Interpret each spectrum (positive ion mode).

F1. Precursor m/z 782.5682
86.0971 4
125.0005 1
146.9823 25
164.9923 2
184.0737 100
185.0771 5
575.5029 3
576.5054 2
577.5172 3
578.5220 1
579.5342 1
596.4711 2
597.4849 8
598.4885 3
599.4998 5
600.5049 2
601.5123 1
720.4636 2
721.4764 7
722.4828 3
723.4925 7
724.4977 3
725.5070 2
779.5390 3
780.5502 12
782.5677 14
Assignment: Tentative composition C42H82NNaO8P+. Class: Glycerophospholipids. Retention time: 8.3 min.
Annotated peaks: 86.0971 C5H12N+ | 146.9823 C2H5NaO4P+ | 782.5677 C42H82NNaO8P+ precursor

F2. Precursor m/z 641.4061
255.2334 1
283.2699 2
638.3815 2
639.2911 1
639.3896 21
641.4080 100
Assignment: Formula candidates: C38H57O8+ 0.48. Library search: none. Retention time: 8.4 min.

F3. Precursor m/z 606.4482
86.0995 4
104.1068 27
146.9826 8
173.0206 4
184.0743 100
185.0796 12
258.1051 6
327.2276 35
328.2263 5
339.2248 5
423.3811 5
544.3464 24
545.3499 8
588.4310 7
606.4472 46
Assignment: A weak lead: LPC 24:1, C32H64NO7P, [M+H]+. A better scan would help confirm this. Retention time: 8.5 min.
Annotated peaks: 104.1068 C5H14NO+ | 173.0206 C3H10O6P+ | 328.2263 C14H35NO5P+ | 606.4472 C32H65NO7P+ precursor

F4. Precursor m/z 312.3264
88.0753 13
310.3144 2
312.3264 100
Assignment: Ion C20H42NO+, likely [M+H]+ of C20H41NO; structure open. Retention time: 8.8 min.
Annotated peaks: 88.0753 C4H10NO+ | 312.3264 C20H42NO+ precursor
Candidates for C20H41NO [M+H]+, with the chance of each: 4-hexadecylmorpholine, CCCCCCCCCCCCCCCCN1CCOCC1 (0.20) | something else (0.80)

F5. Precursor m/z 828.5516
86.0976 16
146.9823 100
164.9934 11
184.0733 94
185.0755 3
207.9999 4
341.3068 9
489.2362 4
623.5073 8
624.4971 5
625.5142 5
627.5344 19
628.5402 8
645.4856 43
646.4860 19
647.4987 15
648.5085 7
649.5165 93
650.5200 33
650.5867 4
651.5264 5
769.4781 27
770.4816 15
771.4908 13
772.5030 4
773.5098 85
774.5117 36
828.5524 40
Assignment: Tentative composition C46H80NNaO8P+. Retention time: 9.0 min.
Annotated peaks: 86.0976 C5H12N+ | 146.9823 C2H5NaO4P+ | 164.9934 C2H7NaO5P+ | 341.3068 C21H41O3+ | 623.5073 C41H67O4+ | 627.5344 C39H72NaO4+ | 769.4781 C43H71NaO8P+ | 773.5098 C43H75NaO8P+ | 828.5524 C46H80NNaO8P+ precursor

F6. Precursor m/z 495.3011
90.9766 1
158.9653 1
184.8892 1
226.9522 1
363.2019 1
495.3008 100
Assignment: Composition C29H45NaO3P+; not identified further. Another ion of the same compound would help confirm this. Retention time: 9.2 min.

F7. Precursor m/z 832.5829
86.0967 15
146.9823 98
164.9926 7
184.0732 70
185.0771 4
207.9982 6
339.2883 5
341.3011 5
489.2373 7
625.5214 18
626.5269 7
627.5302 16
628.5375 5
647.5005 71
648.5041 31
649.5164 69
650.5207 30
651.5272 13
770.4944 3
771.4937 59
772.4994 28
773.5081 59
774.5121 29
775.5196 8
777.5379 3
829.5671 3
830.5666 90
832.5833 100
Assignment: Tentative composition C48H83NO8P+. A better scan would help confirm this. Retention time: 9.2 min.

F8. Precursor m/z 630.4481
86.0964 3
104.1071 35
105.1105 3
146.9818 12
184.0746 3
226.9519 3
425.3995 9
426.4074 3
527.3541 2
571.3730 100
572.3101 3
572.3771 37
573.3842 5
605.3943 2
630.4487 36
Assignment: Composition C32H66NNaO7P+; not identified further. Retention time: 9.3 min.

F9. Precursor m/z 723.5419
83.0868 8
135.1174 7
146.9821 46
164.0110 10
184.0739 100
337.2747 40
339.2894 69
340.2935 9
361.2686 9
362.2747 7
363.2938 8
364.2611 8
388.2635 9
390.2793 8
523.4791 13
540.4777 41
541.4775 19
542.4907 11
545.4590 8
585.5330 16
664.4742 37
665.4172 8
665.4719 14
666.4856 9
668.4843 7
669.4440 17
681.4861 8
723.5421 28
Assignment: Tentative composition C39H77N2NaO6P+. Retention time: 9.3 min.
Annotated peaks: 83.0868 C6H11+ | 135.1174 C10H15+ | 146.9821 C2H5NaO4P+ | 666.4856 C36H70NNaO6P+ | 723.5421 C39H77N2NaO6P+ precursor

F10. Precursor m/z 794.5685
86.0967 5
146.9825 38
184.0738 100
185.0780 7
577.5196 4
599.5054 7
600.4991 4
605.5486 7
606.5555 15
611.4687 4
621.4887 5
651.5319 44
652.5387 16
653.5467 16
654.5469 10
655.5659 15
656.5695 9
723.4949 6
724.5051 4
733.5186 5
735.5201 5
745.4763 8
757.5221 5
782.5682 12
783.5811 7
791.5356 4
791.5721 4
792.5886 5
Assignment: Tentative composition C45H81NO8P+. Retention time: 9.4 min.

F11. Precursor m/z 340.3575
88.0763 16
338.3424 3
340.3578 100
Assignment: Ion C22H46NO+, likely [M+H]+ of C22H45NO; structure open. Retention time: 9.4 min.
Annotated peaks: 88.0763 C4H10NO+ | 340.3578 C22H46NO+ precursor
Candidates for C22H45NO [M+H]+, with the chance of each: 4-octadecylmorpholine, CCCCCCCCCCCCCCCCCCN1CCOCC1 (0.15) | N-octadecylbutanamide, CCCCCCCCCCCCCCCCCCNC(=O)CCC (0.04) | something else (0.81)

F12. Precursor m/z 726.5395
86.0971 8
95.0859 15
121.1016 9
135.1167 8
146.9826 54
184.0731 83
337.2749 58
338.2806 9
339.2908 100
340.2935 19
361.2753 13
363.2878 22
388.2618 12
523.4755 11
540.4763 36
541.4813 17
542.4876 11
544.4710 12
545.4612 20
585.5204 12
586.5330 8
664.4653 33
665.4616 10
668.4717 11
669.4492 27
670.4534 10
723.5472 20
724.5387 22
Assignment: Tentative composition C39H78NNaO7P+. Another ion of the same compound would help confirm this. Retention time: 9.4 min.
Annotated peaks: 86.0971 C5H12N+ | 95.0859 C7H11+ | 121.1016 C9H13+ | 135.1167 C10H15+ | 146.9826 C2H5NaO4P+ | 337.2749 C21H37O3+ | 339.2908 C21H39O3+ | 361.2753 C23H37O3+ | 363.2878 C21H40NaO3+ | 523.4755 C33H63O4+ | 544.4710 C33H63NNaO3+ | 586.5330 C35H73NO3P+

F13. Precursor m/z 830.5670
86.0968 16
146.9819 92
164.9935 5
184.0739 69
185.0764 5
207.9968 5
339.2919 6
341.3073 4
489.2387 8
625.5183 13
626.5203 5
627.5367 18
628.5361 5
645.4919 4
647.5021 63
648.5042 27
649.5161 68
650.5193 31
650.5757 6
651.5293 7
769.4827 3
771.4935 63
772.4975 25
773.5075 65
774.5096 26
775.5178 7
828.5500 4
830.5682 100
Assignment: Probably PC 38:5, C46H82NO8P, as [M+Na]+. A better scan would help confirm this. Retention time: 9.5 min.
Annotated peaks: 86.0968 C5H12N+ | 146.9819 C2H5NaO4P+ | 164.9935 C2H7NaO5P+ | 341.3073 C21H41O3+ | 489.2387 C25H39NaO6P+ | 627.5367 C41H71O4+ | 830.5682 C46H82NNaO8P+ precursor

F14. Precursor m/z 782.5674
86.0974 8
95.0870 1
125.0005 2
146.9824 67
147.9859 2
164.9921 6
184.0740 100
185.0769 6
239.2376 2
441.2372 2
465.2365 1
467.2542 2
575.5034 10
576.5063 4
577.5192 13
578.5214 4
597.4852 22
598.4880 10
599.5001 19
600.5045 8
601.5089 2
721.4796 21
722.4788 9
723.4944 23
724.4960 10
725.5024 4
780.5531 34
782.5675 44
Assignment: Tentative composition C42H82NNaO8P+. Class: Glycerophospholipids. Retention time: 9.5 min.
Annotated peaks: 86.0974 C5H12N+ | 146.9824 C2H5NaO4P+ | 164.9921 C2H7NaO5P+ | 575.5034 C35H68NaO4+ | 577.5192 C35H70NaO4+ | 723.4944 C39H73NaO8P+ | 782.5675 C42H82NNaO8P+ precursor

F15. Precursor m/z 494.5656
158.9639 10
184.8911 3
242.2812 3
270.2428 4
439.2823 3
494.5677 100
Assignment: Tentative composition C34H72N+. A better scan would help confirm this. Retention time: 9.5 min.

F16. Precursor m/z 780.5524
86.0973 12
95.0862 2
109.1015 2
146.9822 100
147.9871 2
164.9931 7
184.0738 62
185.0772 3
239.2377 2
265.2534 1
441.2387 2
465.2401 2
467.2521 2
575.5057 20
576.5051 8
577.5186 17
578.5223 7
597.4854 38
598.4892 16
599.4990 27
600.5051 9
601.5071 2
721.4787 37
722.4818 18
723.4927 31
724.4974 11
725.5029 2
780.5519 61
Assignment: A weak lead: PC 34:2, C42H80NO8P, [M+Na]+. Retention time: 9.6 min.
Annotated peaks: 86.0973 C5H12N+ | 146.9822 C2H5NaO4P+ | 164.9931 C2H7NaO5P+ | 575.5057 C37H67O4+ | 577.5186 C35H70NaO4+ | 721.4787 C39H71NaO8P+ | 780.5519 C42H80NNaO8P+ precursor

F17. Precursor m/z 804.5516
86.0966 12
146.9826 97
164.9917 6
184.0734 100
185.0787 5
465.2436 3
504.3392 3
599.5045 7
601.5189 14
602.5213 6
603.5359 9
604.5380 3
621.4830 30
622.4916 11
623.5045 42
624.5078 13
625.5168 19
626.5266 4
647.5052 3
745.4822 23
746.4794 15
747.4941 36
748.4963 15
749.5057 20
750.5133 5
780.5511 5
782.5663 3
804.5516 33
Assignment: A weak lead: PC 38:7, C46H78NO8P, [M+H]+. A better scan would help confirm this. Retention time: 9.7 min.
Annotated peaks: 86.0966 C5H12N+ | 599.5045 C39H67O4+ | 603.5359 C39H71O4+ | 745.4822 C43H70O8P+ | 746.4794 C42H69NO8P+ | 804.5516 C46H79NO8P+ precursor

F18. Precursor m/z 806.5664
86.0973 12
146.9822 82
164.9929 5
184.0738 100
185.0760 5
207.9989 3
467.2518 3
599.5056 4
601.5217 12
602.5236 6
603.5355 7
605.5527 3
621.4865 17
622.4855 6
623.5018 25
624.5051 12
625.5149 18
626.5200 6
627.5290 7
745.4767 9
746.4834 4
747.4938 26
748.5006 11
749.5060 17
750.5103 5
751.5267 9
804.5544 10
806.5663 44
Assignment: Tentative composition C44H82NNaO8P+. Class: Glycerophospholipids. Retention time: 9.7 min.
Annotated peaks: 86.0973 C5H12N+ | 146.9822 C2H5NaO4P+ | 164.9929 C2H7NaO5P+ | 601.5217 C39H69O4+ | 747.4938 C41H73NaO8P+ | 751.5267 C41H77NaO8P+ | 806.5663 C44H82NNaO8P+ precursor

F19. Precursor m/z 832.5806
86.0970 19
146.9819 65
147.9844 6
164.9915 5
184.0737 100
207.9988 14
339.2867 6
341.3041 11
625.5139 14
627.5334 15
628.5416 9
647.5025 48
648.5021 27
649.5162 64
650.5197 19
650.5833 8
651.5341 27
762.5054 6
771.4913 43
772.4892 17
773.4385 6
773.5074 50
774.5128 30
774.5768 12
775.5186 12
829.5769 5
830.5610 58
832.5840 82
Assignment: Tentative composition C46H84NNaO8P+. Class: Glycerophospholipids. A better scan would help confirm this. Retention time: 9.8 min.
Annotated peaks: 86.0970 C5H12N+ | 146.9819 C2H5NaO4P+ | 207.9988 C3H8NNaO6P+ | 627.5334 C39H72NaO4+ | 628.5416 C35H76NNaO4P+ | 762.5054 C41H74NNaO8P+ | 832.5840 C46H84NNaO8P+ precursor

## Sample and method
Organism or sample type: Mus musculus
Acquired on: impact
Preparation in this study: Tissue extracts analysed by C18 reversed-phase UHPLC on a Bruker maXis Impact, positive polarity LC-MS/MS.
Run details: method: C18 RP-UHPLC positive maXis Impact; material: vagina
